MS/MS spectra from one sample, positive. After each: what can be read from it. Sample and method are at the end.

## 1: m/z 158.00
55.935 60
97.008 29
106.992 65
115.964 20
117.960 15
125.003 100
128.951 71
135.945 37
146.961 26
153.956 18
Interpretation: Likely inorganic or metal-containing ion. Retention time: 183 s.

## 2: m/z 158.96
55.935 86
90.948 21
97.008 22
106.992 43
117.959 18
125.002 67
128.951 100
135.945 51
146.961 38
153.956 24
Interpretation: Likely inorganic or metal-containing ion. Retention time: 184 s.

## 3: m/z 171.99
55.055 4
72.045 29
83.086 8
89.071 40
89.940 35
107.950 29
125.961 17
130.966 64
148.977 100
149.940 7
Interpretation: Likely inorganic or metal-containing ion. Retention time: 184 s.

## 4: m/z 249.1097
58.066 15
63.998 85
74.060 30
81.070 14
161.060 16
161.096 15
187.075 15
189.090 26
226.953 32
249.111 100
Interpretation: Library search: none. Formula: undetermined. Low-mass fragments fit 81.070 C6H9+, 74.060 C3H8NO+, 58.066 C3H8N+. Retention time: 184 s.

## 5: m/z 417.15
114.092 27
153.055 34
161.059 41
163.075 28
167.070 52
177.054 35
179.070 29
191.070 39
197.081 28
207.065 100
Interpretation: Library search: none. Formula: undetermined. Low-mass fragments fit 114.092 C6H12NO+. Retention time: 184 s.

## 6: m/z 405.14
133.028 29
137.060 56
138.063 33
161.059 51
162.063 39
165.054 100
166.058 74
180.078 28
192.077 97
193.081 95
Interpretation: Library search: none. Formula: undetermined. Retention time: 186 s.

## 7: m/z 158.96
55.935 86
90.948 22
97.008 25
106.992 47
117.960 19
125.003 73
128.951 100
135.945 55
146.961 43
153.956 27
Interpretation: Likely inorganic or metal-containing ion. Retention time: 187 s.

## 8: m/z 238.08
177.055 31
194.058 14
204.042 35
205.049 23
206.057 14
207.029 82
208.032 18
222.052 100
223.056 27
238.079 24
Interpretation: Tentative composition C12H13O5+. What was isolated is the M+1 isotope of that ion. Retention time: 188 s.

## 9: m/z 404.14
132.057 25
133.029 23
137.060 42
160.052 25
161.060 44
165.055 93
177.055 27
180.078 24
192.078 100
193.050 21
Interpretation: Probably not a sample metabolite as such: calcium adduct ion, CaC14H28N4O5S+. Retention time: 188 s.

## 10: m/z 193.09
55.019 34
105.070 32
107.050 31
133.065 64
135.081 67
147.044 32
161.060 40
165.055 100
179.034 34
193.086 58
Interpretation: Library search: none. Formula: undetermined. Retention time: 188 s.

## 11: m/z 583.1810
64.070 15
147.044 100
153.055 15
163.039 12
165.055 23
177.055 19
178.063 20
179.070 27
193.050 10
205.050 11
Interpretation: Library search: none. Formula: undetermined. Retention time: 191 s.

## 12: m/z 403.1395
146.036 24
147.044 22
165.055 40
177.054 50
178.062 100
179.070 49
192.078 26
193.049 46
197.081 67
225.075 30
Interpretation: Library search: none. Formula: undetermined. Retention time: 191 s.

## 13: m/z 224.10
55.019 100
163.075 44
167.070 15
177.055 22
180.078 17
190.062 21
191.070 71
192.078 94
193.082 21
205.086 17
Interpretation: [M+H]+ of C12H14O4; best candidate, uncertain: 3,4,5-trimethoxycinnamic aldehyde, COc1cc(C=CC=O)cc(OC)c1OC. What was isolated is the M+1 isotope of that ion. Retention time: 193 s.

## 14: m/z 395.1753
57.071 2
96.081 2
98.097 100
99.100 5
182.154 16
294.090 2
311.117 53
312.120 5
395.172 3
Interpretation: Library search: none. Formula: undetermined. Low-mass fragments fit 98.097 C6H12N+. Retention time: 193 s.

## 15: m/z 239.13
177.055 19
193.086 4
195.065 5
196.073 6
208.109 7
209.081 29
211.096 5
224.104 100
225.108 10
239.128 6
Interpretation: Probably not a sample metabolite as such: calcium adduct ion, CaC10H24O2Na+. Retention time: 193 s.

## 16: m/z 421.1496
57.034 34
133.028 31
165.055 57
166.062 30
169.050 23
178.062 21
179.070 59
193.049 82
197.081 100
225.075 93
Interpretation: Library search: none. Formula: undetermined. Low-mass fragments fit 57.034 C3H5O+. Retention time: 194 s.

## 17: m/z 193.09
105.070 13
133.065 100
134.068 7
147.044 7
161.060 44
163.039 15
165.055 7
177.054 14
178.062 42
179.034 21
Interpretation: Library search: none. Formula: undetermined. Retention time: 195 s.

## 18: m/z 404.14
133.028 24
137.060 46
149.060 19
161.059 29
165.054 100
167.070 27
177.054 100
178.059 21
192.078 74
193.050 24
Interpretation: Probably not a sample metabolite as such: calcium adduct ion, CaC14H28N4O5S+. Retention time: 195 s.

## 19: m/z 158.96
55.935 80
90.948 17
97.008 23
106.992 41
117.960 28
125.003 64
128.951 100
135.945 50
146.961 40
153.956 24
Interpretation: Likely inorganic or metal-containing ion. Retention time: 195 s.

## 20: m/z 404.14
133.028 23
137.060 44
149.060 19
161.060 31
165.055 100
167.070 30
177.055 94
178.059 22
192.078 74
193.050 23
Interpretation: Probably not a sample metabolite as such: calcium adduct ion, CaC14H28N4O5S+. Retention time: 199 s.

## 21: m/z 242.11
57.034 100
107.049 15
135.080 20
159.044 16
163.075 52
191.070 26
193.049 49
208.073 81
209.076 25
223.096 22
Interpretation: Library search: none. Formula: undetermined. Low-mass fragments fit 57.034 C3H5O+. Retention time: 199 s.

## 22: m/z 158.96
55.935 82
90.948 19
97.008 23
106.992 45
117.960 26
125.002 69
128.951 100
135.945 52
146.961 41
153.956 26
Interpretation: Likely inorganic or metal-containing ion. Retention time: 199 s.

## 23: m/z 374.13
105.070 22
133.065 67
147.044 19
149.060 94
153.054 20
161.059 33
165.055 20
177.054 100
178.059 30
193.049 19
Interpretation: Tentative composition C20H21O7+. What was isolated is the M+1 isotope of that ion. Retention time: 200 s.

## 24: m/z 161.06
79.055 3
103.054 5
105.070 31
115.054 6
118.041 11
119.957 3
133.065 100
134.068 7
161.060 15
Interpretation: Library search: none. Formula: undetermined. Low-mass fragments fit 115.054 C9H7+, 105.070 C8H9+, 103.054 C8H7+. Retention time: 201 s.

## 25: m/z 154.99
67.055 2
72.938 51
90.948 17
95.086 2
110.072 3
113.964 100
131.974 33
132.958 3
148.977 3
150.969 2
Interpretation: Likely inorganic or metal-containing ion. Retention time: 201 s.

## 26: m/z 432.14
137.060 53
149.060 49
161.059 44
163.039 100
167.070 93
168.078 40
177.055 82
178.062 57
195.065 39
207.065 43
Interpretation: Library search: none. Formula: undetermined. Retention time: 202 s.

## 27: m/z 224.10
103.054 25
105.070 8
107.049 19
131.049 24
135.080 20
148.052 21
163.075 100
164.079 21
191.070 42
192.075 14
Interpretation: The ion is C12H15O4+. What was isolated is the M+1 isotope of that ion. Retention time: 203 s.

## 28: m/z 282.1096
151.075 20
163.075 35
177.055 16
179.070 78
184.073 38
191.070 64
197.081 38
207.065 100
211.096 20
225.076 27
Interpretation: Probably not a sample metabolite as such: calcium adduct ion, CaC8H22N2O6+. Retention time: 203 s.

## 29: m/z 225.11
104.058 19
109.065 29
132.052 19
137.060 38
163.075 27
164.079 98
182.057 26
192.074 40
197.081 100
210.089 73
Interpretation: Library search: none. Formula: undetermined. Retention time: 204 s.

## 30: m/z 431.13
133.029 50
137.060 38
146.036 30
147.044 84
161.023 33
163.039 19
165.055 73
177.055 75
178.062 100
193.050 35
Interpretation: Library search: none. Formula: undetermined. Retention time: 205 s.

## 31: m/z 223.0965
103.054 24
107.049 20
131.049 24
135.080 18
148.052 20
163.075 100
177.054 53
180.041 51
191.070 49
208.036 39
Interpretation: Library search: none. Formula: undetermined. Low-mass fragments fit 103.054 C8H7+. Retention time: 206 s.

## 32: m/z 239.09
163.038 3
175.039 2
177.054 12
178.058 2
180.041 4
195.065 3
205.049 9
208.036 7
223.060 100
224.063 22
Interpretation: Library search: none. Formula: undetermined. Retention time: 206 s.

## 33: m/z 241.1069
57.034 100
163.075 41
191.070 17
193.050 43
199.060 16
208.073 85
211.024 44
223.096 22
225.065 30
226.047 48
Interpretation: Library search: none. Formula: undetermined. Low-mass fragments fit 57.034 C3H5O+. Retention time: 207 s.

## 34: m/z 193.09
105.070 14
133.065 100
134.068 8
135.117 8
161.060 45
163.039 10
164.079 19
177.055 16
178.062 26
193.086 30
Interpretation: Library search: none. Formula: undetermined. Retention time: 207 s.

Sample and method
Source: Euphorbiaceae
Acquired on: Q-Exactive Plus
Preparation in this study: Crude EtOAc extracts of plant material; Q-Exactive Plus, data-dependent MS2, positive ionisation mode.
Run details: extract: ethyl acetate; setting: New Caledonia; material: plant crude extract; method: Q-Exactive Plus, ddMS2, positive mode
Title: New Caledonian Euphorbiaceae part1
